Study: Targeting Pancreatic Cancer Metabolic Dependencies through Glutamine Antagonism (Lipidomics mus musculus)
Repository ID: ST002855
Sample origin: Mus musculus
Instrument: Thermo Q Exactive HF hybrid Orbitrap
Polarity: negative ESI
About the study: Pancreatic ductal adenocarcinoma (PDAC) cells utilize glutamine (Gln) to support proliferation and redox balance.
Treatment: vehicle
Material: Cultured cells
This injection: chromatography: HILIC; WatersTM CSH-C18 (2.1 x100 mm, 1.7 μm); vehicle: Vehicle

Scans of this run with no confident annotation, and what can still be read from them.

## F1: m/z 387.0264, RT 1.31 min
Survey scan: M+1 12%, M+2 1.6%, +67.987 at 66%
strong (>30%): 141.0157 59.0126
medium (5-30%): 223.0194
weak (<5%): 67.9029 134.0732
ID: Probably not a sample metabolite as such: salt cluster ion, C10H15O10Na4-.

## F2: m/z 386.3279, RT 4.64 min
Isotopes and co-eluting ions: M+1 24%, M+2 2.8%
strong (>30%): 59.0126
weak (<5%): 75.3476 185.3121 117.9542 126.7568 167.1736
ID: Best ion formula, uncertain: C22H44NO4-.

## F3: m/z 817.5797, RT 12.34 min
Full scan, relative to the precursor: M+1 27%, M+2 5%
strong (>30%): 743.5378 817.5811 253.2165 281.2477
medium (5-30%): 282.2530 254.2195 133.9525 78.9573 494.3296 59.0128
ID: Composition C44H83NO10P-; not identified further. The selected precursor is its M+1 isotope peak.

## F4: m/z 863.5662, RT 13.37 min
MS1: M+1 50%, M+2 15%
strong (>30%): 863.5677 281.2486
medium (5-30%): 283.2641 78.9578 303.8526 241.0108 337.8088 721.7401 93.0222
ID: Composition C45H84O13P-; not identified further. This scan alone may not settle the call.

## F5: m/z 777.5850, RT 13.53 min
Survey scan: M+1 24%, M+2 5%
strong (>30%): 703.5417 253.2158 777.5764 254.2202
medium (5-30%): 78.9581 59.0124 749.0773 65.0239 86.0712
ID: Composition C42H83NO9P-; not identified further. The selected precursor is its M+1 isotope peak.

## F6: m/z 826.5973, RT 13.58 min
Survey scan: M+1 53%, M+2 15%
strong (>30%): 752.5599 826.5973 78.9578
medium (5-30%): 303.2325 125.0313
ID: Best ion formula, uncertain: C46H85NO9P-.

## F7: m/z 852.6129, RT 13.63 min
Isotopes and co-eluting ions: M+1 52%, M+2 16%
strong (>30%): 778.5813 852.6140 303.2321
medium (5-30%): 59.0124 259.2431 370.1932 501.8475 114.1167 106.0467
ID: Best ion formula, uncertain: C48H87NO9P-.

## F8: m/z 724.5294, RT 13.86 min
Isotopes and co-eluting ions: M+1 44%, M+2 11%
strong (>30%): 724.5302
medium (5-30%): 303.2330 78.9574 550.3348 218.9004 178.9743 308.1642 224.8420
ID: Best ion formula, uncertain: C41H75NO7P-.

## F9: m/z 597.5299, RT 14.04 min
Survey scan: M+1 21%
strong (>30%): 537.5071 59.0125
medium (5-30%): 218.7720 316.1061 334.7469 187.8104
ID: Reads as inorganic or metal-containing ion.

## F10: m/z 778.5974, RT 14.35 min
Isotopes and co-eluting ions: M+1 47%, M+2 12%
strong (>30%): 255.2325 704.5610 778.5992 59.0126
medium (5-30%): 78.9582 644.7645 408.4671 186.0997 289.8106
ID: Composition C42H85NO9P-; not identified further. This scan alone may not settle the call.

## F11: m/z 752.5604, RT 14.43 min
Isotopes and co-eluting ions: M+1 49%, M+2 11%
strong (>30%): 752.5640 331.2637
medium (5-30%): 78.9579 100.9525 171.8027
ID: Best ion formula, uncertain: C43H79NO7P-.

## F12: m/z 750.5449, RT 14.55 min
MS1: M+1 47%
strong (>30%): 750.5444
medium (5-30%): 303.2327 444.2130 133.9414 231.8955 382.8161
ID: Best ion formula, uncertain: C43H77NO7P-.

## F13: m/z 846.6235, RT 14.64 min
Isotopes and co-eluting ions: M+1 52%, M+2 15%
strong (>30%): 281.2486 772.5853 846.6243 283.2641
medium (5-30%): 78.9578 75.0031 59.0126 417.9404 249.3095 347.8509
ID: Best ion formula, uncertain: C46H89NO10P-. This spectrum alone may not be enough to confirm it.

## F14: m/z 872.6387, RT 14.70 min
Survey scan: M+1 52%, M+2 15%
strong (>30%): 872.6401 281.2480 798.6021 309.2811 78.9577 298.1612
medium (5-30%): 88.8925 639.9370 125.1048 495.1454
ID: Composition C48H91NO10P-; not identified further.

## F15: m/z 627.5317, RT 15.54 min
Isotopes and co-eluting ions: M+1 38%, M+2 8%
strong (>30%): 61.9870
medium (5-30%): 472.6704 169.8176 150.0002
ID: Reads as inorganic or metal-containing ion.
